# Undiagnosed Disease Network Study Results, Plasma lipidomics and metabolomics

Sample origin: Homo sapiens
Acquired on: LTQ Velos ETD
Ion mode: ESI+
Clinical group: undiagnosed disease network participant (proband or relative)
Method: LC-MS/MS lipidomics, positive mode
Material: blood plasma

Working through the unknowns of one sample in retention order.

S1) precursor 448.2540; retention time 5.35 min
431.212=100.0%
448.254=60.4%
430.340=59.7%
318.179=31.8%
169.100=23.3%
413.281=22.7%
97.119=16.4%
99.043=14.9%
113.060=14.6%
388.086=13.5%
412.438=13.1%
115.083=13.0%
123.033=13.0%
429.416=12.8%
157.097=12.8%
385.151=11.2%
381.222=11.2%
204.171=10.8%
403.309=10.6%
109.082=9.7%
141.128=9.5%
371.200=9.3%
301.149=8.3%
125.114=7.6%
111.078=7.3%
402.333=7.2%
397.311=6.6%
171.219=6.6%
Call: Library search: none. No formula scored well. By mass alone: 157.097 C7H13N2O2+, 141.128 C9H17O+, 113.060 C6H9O2+.

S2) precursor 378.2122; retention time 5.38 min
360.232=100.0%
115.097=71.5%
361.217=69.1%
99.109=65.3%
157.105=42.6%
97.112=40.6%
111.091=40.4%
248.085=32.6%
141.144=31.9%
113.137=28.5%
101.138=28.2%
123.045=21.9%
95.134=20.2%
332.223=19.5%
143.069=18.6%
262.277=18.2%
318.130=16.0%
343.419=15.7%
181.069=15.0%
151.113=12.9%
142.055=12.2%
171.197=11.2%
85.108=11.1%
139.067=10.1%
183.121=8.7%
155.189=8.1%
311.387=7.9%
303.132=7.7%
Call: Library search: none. No formula scored well. By mass alone: 115.097 C4H11N4+, 111.091 C6H11N2+.

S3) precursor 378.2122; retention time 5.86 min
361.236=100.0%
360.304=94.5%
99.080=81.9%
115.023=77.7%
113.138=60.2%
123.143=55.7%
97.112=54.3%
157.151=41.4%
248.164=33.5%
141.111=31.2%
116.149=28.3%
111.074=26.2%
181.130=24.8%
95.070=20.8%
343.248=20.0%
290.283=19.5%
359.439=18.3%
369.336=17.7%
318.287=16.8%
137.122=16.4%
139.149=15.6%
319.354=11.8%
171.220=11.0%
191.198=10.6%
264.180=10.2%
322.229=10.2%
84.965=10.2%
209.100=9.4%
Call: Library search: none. No formula scored well. By mass alone: 99.080 C6H11O+.

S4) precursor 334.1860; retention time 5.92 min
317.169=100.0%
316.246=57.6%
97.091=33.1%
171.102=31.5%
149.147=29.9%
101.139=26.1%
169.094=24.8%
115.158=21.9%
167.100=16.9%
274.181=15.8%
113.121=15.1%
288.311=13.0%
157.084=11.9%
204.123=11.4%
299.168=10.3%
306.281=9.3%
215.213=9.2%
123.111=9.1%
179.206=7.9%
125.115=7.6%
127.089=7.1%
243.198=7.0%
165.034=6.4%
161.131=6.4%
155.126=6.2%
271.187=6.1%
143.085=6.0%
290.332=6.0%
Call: Composition C15H28NO7+; not identified further. A better scan would help confirm this.

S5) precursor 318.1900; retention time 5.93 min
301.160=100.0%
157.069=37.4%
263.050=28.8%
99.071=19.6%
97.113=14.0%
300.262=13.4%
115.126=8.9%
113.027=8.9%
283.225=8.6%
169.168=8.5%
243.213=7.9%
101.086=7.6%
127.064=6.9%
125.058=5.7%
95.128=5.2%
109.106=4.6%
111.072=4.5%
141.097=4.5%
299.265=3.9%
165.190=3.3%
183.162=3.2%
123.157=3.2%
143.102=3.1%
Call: Best ion formula, uncertain: C15H28NO6+. A better scan would help confirm this.

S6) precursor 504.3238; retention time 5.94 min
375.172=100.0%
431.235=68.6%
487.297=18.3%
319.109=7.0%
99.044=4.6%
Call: Best ion formula, uncertain: C29H47NO4P+. Estimated probability 0.59.
Chance of each structure for C29H43O4P [M+NH4]+: CC(C)(C)c1cc2c(c(C(C)(C)C)c1)OP(=O)(O)Oc1c(cc(C(C)(C)C)cc1C(C)(C)C)C2, p=0.47 | none of these, p=0.53
Assigned peaks: 487.297: C29H44O4P+ (loss of NH3) | 431.235: C25H36O4P+ (loss of C4H11N) | 375.172: C21H28O4P+ (loss of C8H19N) | 319.109: C17H20O4P+ (loss of C12H27N)

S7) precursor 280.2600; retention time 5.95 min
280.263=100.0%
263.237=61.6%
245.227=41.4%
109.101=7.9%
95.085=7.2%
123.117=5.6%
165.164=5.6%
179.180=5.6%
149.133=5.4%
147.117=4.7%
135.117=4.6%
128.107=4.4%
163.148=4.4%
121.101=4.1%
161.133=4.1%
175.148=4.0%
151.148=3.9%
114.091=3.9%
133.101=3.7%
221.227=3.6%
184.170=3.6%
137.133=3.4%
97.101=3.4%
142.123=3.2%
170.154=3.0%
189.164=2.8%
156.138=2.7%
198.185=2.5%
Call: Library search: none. No formula scored well.

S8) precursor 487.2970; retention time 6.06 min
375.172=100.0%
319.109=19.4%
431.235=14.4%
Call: [M+H]+ of C29H43O4P; best candidate, uncertain: CC(C)(C)c1cc2c(c(C(C)(C)C)c1)OP(=O)(O)Oc1c(cc(C(C)(C)C)cc1C(C)(C)C)C2. Estimated probability 0.54.
Chance of each structure for C29H43O4P [M+H]+: CC(C)(C)c1cc2c(c(C(C)(C)C)c1)OP(=O)(O)Oc1c(cc(C(C)(C)C)cc1C(C)(C)C)C2, p=0.54 | CC(C)(C)c1ccc2c(C(C)(C)C)c1Cc1c(C(C)(C)C)ccc(c1C(C)(C)C)OP(=O)(O)O2, p=0.04 | COP1(=O)Oc2c(cc(C(C)(C)C)cc2C(C)(C)C)-c2cc(C(C)(C)C)cc(C(C)(C)C)c2O1, p=0.04 | CC(C)(C)c1cc2c(c(C(C)(C)C)c1)Cc1c(cc(C(C)(C)C)cc1C(C)(C)C)OP(=O)(O)O2, p=0.04 | none of these, p=0.34
Assigned peaks: 431.235: C25H36O4P+ (loss of C4H8) | 375.172: C21H28O4P+ (loss of C8H16) | 319.109: C17H20O4P+ (loss of C12H24)

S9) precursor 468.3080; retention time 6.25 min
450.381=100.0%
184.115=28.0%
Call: Best ion formula, uncertain: C22H47NO7P+. A better scan would help confirm this. Some main peaks are unassigned, so the spectrum may be mixed.

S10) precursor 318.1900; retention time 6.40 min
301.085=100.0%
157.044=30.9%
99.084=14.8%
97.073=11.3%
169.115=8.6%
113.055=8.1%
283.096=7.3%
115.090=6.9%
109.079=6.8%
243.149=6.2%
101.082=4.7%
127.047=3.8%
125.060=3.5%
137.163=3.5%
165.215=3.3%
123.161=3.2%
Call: Best ion formula, uncertain: C15H28NO6+. A better scan would help confirm this.

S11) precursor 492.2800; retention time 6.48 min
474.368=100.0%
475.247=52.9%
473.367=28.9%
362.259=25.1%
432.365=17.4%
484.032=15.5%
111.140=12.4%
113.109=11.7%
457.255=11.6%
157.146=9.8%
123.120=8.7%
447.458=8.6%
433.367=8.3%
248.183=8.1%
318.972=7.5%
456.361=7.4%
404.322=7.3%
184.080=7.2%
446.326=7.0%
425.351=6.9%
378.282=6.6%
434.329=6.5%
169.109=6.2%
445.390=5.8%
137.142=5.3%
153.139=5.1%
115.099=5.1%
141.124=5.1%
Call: Composition C23H42NO10+; not identified further. A better scan would help confirm this.

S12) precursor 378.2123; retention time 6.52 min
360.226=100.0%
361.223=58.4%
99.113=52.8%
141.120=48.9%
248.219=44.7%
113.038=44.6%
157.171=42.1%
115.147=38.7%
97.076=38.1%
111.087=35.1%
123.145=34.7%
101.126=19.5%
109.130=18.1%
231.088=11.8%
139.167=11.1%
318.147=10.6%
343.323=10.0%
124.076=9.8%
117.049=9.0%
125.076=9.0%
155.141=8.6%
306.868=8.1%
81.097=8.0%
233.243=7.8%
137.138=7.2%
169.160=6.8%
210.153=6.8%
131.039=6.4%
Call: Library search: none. No formula scored well. By mass alone: 124.076 C7H10NO+, 97.076 C5H9N2+.

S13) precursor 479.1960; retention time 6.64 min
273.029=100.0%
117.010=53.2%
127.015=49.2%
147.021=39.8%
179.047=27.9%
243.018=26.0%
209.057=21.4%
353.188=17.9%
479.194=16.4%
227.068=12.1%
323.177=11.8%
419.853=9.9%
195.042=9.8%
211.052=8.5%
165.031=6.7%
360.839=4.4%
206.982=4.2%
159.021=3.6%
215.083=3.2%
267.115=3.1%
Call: C21H37O8P2+; most likely C21H36O8P2 as [M+H]+. No structure assigned. Estimated probability 0.81.
Chance of each structure for C21H36O8P2 [M+H]+: COP(=O)(OC)OCC1(CO)COP(Oc2ccc(C(C)(C)C)cc2C(C)(C)C)OC1 (in silico), p=0.13 | none of these, p=0.87
Assigned peaks: 479.194: C21H37O8P2+ precursor | 353.188: C19H30O4P+ (loss of C2H7O4P) | 323.177: C18H28O3P+ (loss of C3H9O5P) | 273.029: C7H15O7P2+ | 243.018: C6H13O6P2+ | 211.052: C10H12O3P+ | 209.057: C7H14O5P+ | 206.982: C2H9O7P2+ | 195.042: C6H12O5P+ | 179.047: C6H12O4P+ | 165.031: C5H10O4P+ | 147.021: C5H8O3P+ | 127.015: C2H8O4P+

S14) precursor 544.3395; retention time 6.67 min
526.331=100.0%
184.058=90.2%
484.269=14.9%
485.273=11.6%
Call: Composition C28H51NO7P+; not identified further. A better scan would help confirm this.

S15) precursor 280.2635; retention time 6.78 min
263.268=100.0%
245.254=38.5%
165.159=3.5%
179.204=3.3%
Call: Composition C18H34NO+; not identified further. A better scan would help confirm this. Some main peaks are unassigned, so the spectrum may be mixed.

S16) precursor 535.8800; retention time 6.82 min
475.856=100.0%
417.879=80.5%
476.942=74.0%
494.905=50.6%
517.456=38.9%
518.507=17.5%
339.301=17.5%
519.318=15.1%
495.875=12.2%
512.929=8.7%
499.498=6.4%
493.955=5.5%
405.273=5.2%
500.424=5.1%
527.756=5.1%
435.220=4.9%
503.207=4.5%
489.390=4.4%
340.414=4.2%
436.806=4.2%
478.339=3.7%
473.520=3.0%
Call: Likely inorganic or metal-containing ion. A better scan would help confirm this. Estimated probability 0.78.

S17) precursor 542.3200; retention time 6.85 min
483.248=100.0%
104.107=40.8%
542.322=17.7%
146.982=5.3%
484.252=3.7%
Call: C26H50NNaO7P+; most likely C26H50NO7P as [M+Na]+. No structure assigned. Estimated probability 0.97.
Assigned peaks: 542.322: C26H50NNaO7P+ precursor | 483.248: C23H41NaO7P+ (loss of C3H9N) | 146.982: C2H5NaO4P+ | 104.107: C5H14NO+

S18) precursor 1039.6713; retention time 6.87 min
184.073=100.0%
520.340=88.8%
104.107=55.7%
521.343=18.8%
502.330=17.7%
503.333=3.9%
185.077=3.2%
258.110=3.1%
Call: Best ion formula, uncertain: C52H101N2O14P2+. Estimated probability 0.84.
Assigned peaks: 184.073: C5H15NO4P+ | 104.107: C5H14NO+

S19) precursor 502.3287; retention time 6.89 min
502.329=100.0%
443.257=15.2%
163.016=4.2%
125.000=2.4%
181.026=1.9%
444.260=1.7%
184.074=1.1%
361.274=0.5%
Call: Best ion formula, uncertain: C26H49NO6P+. Estimated probability 0.88.
Assigned peaks: 502.329: C26H49NO6P+ precursor | 443.257: C23H40O6P+ (loss of C3H9N) | 184.074: C5H15NO4P+ | 181.026: C5H10O5P+ | 163.016: C5H8O4P+ | 125.000: C2H6O4P+
